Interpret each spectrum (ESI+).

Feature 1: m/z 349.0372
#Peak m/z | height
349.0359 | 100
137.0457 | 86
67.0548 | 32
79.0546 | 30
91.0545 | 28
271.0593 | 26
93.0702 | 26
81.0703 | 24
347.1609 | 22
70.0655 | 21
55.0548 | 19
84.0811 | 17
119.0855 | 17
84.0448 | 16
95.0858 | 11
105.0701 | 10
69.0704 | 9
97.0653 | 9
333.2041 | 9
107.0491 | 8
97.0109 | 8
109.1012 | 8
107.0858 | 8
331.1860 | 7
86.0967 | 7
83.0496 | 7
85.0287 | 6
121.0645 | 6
[M+K]+ of C12H14N4O4S, probably Sulfadimethoxine, COc1cc(NS(=O)(=O)c2ccc(N)cc2)nc(OC)n1. A better scan would help confirm this. Retention time: 2.5 min.
Peaks:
  349.0359 C12H14KN4O4S+ precursor
  271.0593 C11H12KN4O2+ (CH2O2S lost)
  137.0457 C5H5N4O+
  121.0645 C8H9O+
  119.0855 C9H11+
  109.1012 C8H13+
  107.0858 C8H11+
  107.0491 C7H7O+
  105.0701 C8H9+
  97.0653 C6H9O+
  97.0109 C5H5S+
  95.0858 C7H11+
  93.0702 C7H9+
  91.0545 C7H7+
  85.0287 C4H5O2+
  84.0811 C5H10N+
  84.0448 C4H6NO+
  83.0496 C5H7O+
  81.0703 C6H9+
  79.0546 C6H7+
  70.0655 C4H8N+
  69.0704 C5H9+
  67.0548 C5H7+
  55.0548 C4H7+
Chance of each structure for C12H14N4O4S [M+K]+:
  Sulfadimethoxine, COc1cc(NS(=O)(=O)c2ccc(N)cc2)nc(OC)n1 0.76
  not listed 0.24

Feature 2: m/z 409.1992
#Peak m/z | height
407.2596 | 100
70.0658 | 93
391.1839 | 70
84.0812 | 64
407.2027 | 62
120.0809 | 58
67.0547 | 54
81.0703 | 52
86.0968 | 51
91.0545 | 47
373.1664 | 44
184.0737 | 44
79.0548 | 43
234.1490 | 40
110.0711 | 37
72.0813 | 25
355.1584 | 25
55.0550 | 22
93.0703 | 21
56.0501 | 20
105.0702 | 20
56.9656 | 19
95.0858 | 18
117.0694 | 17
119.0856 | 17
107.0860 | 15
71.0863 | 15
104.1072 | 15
By mass alone: 120.0809 C8H10N+, 119.0856 C9H11+, 117.0694 C9H9+, 110.0711 C5H8N3+, 107.0860 C8H11+, 105.0702 C8H9+, 104.1072 C5H14NO+, 95.0858 C7H11+, 93.0703 C7H9+, 91.0545 C7H7+, 86.0968 C5H12N+, 84.0812 C5H10N+, 81.0703 C6H9+, 79.0548 C6H7+, 72.0813 C4H10N+, 71.0863 C5H11+, 70.0658 C4H8N+, 67.0547 C5H7+, 56.0501 C3H6N+, 55.0550 C4H7+. Formula: undetermined. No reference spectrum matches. Retention time: 2.5 min.

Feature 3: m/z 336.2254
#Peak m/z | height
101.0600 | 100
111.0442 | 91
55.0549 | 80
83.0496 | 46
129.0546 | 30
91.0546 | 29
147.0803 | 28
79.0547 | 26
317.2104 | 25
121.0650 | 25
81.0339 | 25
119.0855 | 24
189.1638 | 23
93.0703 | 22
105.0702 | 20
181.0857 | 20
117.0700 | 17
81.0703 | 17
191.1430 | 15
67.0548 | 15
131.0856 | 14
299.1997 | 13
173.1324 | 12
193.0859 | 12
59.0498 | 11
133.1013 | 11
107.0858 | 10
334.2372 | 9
Best ion formula, uncertain: C20H31O4+. The selected precursor is its M+1 isotope peak. Retention time: 2.5 min.

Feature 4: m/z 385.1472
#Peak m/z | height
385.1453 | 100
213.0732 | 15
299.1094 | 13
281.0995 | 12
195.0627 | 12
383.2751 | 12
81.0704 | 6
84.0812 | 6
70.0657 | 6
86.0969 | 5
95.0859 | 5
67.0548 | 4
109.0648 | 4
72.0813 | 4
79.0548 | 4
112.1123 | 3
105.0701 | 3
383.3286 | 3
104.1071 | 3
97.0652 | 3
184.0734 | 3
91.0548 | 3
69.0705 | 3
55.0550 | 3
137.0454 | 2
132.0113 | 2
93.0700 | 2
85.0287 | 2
By mass alone: 112.1123 C7H14N+, 105.0701 C8H9+, 104.1071 C5H14NO+, 97.0652 C6H9O+, 95.0859 C7H11+, 93.0700 C7H9+, 91.0548 C7H7+, 86.0969 C5H12N+, 85.0287 C4H5O2+, 84.0812 C5H10N+, 81.0704 C6H9+, 79.0548 C6H7+, 72.0813 C4H10N+, 70.0657 C4H8N+, 69.0705 C5H9+, 67.0548 C5H7+, 55.0550 C4H7+. Formula: undetermined. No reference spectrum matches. Retention time: 2.5 min.

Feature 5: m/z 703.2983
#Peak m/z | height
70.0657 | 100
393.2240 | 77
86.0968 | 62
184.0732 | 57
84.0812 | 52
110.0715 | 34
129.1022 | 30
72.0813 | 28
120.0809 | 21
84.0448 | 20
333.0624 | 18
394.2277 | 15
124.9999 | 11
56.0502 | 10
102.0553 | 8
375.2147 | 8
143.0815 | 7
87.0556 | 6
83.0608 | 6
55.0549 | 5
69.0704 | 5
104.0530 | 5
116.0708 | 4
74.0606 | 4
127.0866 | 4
By mass alone: 143.0815 C6H11N2O2+, 120.0809 C8H10N+, 110.0715 C5H8N3+, 102.0553 C4H8NO2+, 87.0556 C3H7N2O+, 86.0968 C5H12N+, 84.0812 C5H10N+, 84.0448 C4H6NO+, 83.0608 C4H7N2+, 72.0813 C4H10N+, 70.0657 C4H8N+, 56.0502 C3H6N+, 55.0549 C4H7+. Formula: undetermined. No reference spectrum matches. Retention time: 2.5 min.

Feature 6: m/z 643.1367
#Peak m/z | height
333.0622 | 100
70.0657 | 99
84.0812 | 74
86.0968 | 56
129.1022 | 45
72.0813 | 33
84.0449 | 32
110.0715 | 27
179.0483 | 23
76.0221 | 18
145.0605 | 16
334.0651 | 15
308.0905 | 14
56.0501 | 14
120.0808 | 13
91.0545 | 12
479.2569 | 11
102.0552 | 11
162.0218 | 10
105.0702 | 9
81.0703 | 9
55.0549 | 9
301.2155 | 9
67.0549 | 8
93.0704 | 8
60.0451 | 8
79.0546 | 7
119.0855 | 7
By mass alone: 145.0605 C5H9N2O3+, 120.0808 C8H10N+, 119.0855 C9H11+, 110.0715 C5H8N3+, 105.0702 C8H9+, 102.0552 C4H8NO2+, 93.0704 C7H9+, 91.0545 C7H7+, 86.0968 C5H12N+, 84.0812 C5H10N+, 84.0449 C4H6NO+, 81.0703 C6H9+, 79.0546 C6H7+, 72.0813 C4H10N+, 70.0657 C4H8N+, 67.0549 C5H7+, 60.0451 C2H6NO+, 56.0501 C3H6N+, 55.0549 C4H7+. Formula: undetermined. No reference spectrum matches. Retention time: 2.5 min.

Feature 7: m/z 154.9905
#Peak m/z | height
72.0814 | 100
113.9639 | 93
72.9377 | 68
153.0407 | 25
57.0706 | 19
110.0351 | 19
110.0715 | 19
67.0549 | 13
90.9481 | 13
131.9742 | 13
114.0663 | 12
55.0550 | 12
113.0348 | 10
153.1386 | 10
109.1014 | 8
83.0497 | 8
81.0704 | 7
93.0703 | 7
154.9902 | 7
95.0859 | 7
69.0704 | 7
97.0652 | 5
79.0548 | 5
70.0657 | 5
Likely iron adduct ion: FeC4H7N2O+. Retention time: 2.5 min.

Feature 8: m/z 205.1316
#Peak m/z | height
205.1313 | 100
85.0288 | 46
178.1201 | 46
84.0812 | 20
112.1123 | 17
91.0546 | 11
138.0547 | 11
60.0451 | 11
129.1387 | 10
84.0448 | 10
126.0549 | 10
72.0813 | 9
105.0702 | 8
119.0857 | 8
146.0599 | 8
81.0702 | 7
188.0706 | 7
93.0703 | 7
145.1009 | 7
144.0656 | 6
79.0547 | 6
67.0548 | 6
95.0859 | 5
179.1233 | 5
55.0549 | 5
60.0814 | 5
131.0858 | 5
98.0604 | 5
The ion is C10H18N2NaO+. A better scan would help confirm this. Retention time: 2.5 min.
Peaks:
  205.1313 C10H18N2NaO+ precursor
  178.1201 C9H17NNaO+ (HCN lost)
  131.0858 C10H11+ (H7N2NaO lost)
  129.1387 C7H17N2+ (C3HNaO lost)
  119.0857 C9H11+ (CH7N2NaO lost)
  112.1123 C7H14N+ (C3H4NNaO lost)
  105.0702 C8H9+
  98.0604 C5H8NO+
  95.0859 C7H11+
  93.0703 C7H9+
  91.0546 C7H7+
  84.0812 C5H10N+
  84.0448 C4H6NO+
  81.0702 C6H9+
  79.0547 C6H7+
  72.0813 C4H10N+
  67.0548 C5H7+
  60.0814 C3H10N+
  60.0451 C2H6NO+
  55.0549 C4H7+

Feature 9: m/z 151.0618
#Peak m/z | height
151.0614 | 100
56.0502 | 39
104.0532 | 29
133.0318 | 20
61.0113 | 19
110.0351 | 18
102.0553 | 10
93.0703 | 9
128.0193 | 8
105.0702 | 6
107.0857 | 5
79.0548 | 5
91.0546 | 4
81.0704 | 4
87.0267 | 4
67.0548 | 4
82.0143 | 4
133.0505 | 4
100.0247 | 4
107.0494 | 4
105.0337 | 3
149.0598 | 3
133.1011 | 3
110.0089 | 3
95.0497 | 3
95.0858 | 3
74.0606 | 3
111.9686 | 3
The ion is C6H7N4O+. Retention time: 2.5 min.

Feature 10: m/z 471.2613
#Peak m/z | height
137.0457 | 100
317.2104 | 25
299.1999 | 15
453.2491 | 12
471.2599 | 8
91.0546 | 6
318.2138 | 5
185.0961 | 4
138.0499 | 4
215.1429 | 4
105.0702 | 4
By mass alone: 91.0546 C7H7+. Ranked ion formulas (unconfirmed): C25H35N4O5+ (85% of fragment height). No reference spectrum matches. Retention time: 2.6 min.

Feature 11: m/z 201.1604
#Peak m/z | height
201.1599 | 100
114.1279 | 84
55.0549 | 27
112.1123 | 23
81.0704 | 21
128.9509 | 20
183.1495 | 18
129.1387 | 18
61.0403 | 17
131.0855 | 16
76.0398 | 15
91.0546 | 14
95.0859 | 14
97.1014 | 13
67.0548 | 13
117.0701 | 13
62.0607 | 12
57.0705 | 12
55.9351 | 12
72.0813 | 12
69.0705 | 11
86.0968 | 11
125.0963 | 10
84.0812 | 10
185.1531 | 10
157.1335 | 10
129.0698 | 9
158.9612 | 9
Best ion formula, uncertain: C10H21N2O2+. The call may need more than this one scan. Retention time: 2.6 min.
Peaks:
  201.1599 C10H21N2O2+ precursor
  183.1495 C10H19N2O+ (H2O lost)
  157.1335 C8H17N2O+ (C2H4O lost)
  129.1387 C7H17N2+ (C3H4O2 lost)
  125.0963 C8H13O+ (C2H8N2O lost)
  114.1279 C7H16N+ (C3H5NO2 lost)
  112.1123 C7H14N+ (C3H7NO2 lost)
  97.1014 C7H13+
  95.0859 C7H11+
  91.0546 C7H7+
  86.0968 C5H12N+
  84.0812 C5H10N+
  81.0704 C6H9+
  76.0398 C2H6NO2+
  72.0813 C4H10N+
  69.0705 C5H9+
  67.0548 C5H7+
  62.0607 C2H8NO+
  57.0705 C4H9+
  55.0549 C4H7+

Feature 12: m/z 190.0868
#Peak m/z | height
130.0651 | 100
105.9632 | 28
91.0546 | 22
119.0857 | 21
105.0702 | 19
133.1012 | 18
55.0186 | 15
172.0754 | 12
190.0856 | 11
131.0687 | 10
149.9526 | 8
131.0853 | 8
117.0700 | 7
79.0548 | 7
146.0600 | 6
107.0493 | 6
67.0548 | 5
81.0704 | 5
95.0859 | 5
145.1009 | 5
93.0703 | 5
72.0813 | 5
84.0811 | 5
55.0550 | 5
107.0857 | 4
[M+H]+ of C11H11NO2, probably Indole-3-propionic acid, O=C(O)CCc1c[nH]c2ccccc12. Retention time: 2.6 min.
Peaks:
  190.0856 C11H12NO2+ precursor
  172.0754 C11H10NO+ (H2O lost)
  146.0600 C9H8NO+ (C2H4O lost)
  131.0853 C10H11+ (CHNO2 lost)
  130.0651 C9H8N+ indolylmethyl (quinolinium)
  119.0857 C9H11+ (C2HNO2 lost)
  117.0700 C9H9+ (C2H3NO2 lost)
  107.0857 C8H11+ (C3HNO2 lost)
  107.0493 C7H7O+ (C4H5NO lost)
  105.0702 C8H9+ (C3H3NO2 lost)
  93.0703 C7H9+ (C4H3NO2 lost)
  91.0546 C7H7+ (C4H5NO2 lost)
  81.0704 C6H9+
  79.0548 C6H7+
  67.0548 C5H7+
  55.0550 C4H7+
  55.0186 C3H3O+
Chance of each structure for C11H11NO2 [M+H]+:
  Indole-3-propionic acid, O=C(O)CCc1c[nH]c2ccccc12 0.81
  not listed 0.19

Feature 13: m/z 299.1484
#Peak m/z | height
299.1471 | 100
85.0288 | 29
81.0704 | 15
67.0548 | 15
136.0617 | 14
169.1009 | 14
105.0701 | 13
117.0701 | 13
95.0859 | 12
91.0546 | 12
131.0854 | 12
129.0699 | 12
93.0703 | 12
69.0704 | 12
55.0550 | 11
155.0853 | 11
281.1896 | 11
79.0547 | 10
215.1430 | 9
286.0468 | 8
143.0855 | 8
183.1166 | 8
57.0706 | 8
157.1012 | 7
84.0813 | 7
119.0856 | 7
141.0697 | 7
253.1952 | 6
Precursor loses C6H12O6 to 119.0856. By mass alone: 131.0854 C10H11+, 129.0699 C10H9+, 119.0856 C9H11+, 117.0701 C9H9+, 105.0701 C8H9+, 95.0859 C7H11+, 93.0703 C7H9+, 91.0546 C7H7+, 85.0288 C4H5O2+, 84.0813 C5H10N+, 81.0704 C6H9+, 79.0547 C6H7+, 69.0704 C5H9+, 67.0548 C5H7+, 57.0706 C4H9+, 55.0550 C4H7+. Formula: undetermined. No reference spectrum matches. Retention time: 2.6 min.

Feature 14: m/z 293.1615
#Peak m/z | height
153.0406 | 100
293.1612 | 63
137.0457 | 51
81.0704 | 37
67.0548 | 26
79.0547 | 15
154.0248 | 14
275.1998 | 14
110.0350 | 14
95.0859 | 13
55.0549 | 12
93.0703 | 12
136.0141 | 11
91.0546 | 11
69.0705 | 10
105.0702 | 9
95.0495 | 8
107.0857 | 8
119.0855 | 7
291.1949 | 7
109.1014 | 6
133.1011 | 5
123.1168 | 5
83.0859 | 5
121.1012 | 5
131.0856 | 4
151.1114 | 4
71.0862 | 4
By mass alone: 133.1011 C10H13+, 119.0855 C9H11+, 110.0350 C4H4N3O+, 109.1014 C8H13+, 107.0857 C8H11+, 105.0702 C8H9+, 95.0859 C7H11+, 95.0495 C6H7O+, 93.0703 C7H9+, 91.0546 C7H7+, 81.0704 C6H9+, 79.0547 C6H7+, 69.0705 C5H9+, 67.0548 C5H7+, 55.0549 C4H7+. Ranked ion formulas (unconfirmed): C14H21N4O3+ (92% of fragment height). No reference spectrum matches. Retention time: 2.6 min.

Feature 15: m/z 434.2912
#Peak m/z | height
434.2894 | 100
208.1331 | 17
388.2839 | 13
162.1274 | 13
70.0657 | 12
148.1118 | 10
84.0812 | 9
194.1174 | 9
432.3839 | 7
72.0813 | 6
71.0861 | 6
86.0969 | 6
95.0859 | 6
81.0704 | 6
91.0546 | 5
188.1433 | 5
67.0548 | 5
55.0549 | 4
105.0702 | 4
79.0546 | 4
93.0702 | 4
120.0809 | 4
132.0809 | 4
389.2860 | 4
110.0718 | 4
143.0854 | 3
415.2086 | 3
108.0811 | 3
Ranked ion formulas (unconfirmed): C25H40NO5+ (95% of fragment height). Assuming C25H40NO5+: fragment formulas: 388.2839 C24H38NO3+, 208.1331 C12H18NO2+, 194.1174 C11H16NO2+, 188.1433 C13H18N+, 162.1274 C11H16N+, 148.1118 C10H14N+, 143.0854 C11H11+, 132.0809 C9H10N+, 120.0809 C8H10N+, 108.0811 C7H10N+, 105.0702 C8H9+, 95.0859 C7H11+, 93.0702 C7H9+, 91.0546 C7H7+, 86.0969 C5H12N+, 84.0812 C5H10N+, 81.0704 C6H9+, 79.0546 C6H7+, 72.0813 C4H10N+, 71.0861 C5H11+, 70.0657 C4H8N+, 67.0548 C5H7+, 55.0549 C4H7+. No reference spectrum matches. Retention time: 2.6 min.

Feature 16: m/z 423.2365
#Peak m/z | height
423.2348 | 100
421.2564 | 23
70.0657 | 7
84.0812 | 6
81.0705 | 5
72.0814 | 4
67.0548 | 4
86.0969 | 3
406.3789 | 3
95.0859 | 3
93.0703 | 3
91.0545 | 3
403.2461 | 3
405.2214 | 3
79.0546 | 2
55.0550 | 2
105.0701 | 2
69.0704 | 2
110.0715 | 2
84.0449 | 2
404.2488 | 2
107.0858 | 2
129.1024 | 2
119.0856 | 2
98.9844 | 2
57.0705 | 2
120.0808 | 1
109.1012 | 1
By mass alone: 129.1024 C6H13N2O+, 120.0808 C8H10N+, 119.0856 C9H11+, 110.0715 C5H8N3+, 109.1012 C8H13+, 107.0858 C8H11+, 105.0701 C8H9+, 95.0859 C7H11+, 93.0703 C7H9+, 91.0545 C7H7+, 86.0969 C5H12N+, 84.0812 C5H10N+, 84.0449 C4H6NO+, 81.0705 C6H9+, 79.0546 C6H7+, 72.0814 C4H10N+, 70.0657 C4H8N+, 69.0704 C5H9+, 67.0548 C5H7+, 57.0705 C4H9+, 55.0550 C4H7+. Formula: undetermined. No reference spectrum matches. Retention time: 2.6 min.

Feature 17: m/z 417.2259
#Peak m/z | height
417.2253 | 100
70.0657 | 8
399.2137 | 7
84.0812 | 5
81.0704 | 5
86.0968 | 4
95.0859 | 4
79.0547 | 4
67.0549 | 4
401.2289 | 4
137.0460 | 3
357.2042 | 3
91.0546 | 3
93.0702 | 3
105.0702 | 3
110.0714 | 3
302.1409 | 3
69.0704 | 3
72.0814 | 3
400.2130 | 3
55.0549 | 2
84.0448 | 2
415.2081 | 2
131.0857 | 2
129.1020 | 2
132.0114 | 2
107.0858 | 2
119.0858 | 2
Precursor loses C2H4O2 to 357.2042. By mass alone: 137.0460 C5H5N4O+, 131.0857 C10H11+, 119.0858 C9H11+, 110.0714 C5H8N3+, 107.0858 C8H11+, 105.0702 C8H9+, 95.0859 C7H11+, 93.0702 C7H9+, 91.0546 C7H7+, 86.0968 C5H12N+, 84.0812 C5H10N+, 84.0448 C4H6NO+, 81.0704 C6H9+, 79.0547 C6H7+, 72.0814 C4H10N+, 70.0657 C4H8N+, 69.0704 C5H9+, 67.0549 C5H7+, 55.0549 C4H7+. Ranked ion formulas (unconfirmed): C20H29N6O4+ (96% of fragment height). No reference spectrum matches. Retention time: 2.6 min.

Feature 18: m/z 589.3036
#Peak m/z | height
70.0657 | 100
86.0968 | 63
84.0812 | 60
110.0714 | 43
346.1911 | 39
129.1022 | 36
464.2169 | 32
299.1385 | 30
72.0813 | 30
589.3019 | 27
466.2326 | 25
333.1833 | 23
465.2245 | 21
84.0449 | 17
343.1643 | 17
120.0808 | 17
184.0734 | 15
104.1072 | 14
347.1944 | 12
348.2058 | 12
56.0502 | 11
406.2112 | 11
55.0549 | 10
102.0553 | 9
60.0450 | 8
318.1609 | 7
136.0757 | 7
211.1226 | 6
Ion C33H41N4O6+, likely [M+H]+ of C33H40N4O6; structure open. Likely class: Tetrapyrroles and derivatives. A better scan would help confirm this. Retention time: 2.6 min.
Peaks:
  589.3019 C33H41N4O6+ precursor
  466.2326 C26H32N3O5+
  464.2169 C26H30N3O5+
  406.2112 C21H30N2O6+•
  348.2058 C19H28N2O4+•
  346.1911 C22H24N3O+
  333.1833 C18H25N2O4+
  318.1609 C20H20N3O+
  299.1385 C17H19N2O3+
  211.1226 C14H15N2+
  184.0734 C9H12O4+•
  136.0757 C8H10NO+
  129.1022 C6H13N2O+
  120.0808 C8H10N+
  110.0714 C5H8N3+
  104.1072 C5H14NO+
  102.0553 C4H8NO2+
  86.0968 C5H12N+
  84.0812 C5H10N+
  84.0449 C4H6NO+
  72.0813 C4H10N+
  70.0657 C4H8N+
  60.0450 C2H6NO+
  56.0502 C3H6N+
  55.0549 C4H7+

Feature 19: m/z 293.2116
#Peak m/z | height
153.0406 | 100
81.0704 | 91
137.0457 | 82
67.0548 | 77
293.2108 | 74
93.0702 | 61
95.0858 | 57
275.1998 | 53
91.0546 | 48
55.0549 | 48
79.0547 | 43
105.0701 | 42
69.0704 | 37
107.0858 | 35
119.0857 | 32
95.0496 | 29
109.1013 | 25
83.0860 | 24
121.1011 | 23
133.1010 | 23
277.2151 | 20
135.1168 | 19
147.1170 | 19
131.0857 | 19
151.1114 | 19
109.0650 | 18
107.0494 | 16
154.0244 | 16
The ion is C18H29O3+. Retention time: 2.6 min.
Peaks:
  293.2108 C18H29O3+ precursor
  151.1114 C10H15O+
  147.1170 C11H15+
  135.1168 C10H15+
  133.1010 C10H13+
  131.0857 C10H11+
  121.1011 C9H13+
  119.0857 C9H11+
  109.1013 C8H13+
  109.0650 C7H9O+
  107.0858 C8H11+
  107.0494 C7H7O+
  105.0701 C8H9+
  95.0858 C7H11+
  95.0496 C6H7O+
  93.0702 C7H9+
  91.0546 C7H7+
  83.0860 C6H11+
  81.0704 C6H9+
  79.0547 C6H7+
  69.0704 C5H9+
  67.0548 C5H7+
  55.0549 C4H7+

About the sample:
Source: Mus musculus
Acquired on: Q Exactive Plus
Health: uninfected
Treatment: none (uninfected)
Time: 10 days of treatment
Intestine segment position: C
Material: large intestine tissue
Dataset: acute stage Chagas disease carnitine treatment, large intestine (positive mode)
